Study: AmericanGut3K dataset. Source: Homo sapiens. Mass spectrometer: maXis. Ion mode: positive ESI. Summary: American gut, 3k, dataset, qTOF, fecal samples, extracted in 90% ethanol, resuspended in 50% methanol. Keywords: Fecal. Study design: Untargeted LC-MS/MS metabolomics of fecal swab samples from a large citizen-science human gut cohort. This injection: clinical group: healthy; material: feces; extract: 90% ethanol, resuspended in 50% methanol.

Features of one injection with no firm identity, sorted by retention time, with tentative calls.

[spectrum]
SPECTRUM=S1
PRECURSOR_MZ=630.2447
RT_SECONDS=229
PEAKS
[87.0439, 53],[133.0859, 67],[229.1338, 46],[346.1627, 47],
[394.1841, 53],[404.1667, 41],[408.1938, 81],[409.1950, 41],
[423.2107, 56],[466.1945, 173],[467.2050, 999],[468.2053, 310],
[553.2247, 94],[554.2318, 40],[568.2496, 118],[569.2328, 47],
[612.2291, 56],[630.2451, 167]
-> Low-mass fragments fit 133.0859 C6H13O3+, 87.0439 C4H7O2+. No confident formula. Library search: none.

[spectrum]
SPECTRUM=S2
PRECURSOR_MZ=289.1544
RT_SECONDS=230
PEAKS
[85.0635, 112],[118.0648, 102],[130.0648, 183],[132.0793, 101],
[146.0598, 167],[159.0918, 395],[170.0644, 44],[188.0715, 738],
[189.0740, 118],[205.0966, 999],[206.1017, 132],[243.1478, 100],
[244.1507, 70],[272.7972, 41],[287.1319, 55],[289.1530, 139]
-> Low-mass fragments fit 159.0918 C10H11N2+, 130.0648 C9H8N+, 118.0648 C8H8N+. Often a marker: 159.0918 (tryptophan immonium), 130.0648 (indole methylene); isomers are possible. No confident formula. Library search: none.

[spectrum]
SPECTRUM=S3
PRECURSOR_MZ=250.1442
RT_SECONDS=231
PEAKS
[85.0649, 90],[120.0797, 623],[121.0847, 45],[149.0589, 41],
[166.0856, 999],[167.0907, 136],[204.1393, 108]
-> The ion is C14H20NO3+. This scan alone may not settle the call.
Peak assignments: 166.0856 = C9H12NO2+ (loss of C5H8O); 149.0589 = C9H9O2+; 120.0797 = C8H10N+; 85.0649 = C5H9O+
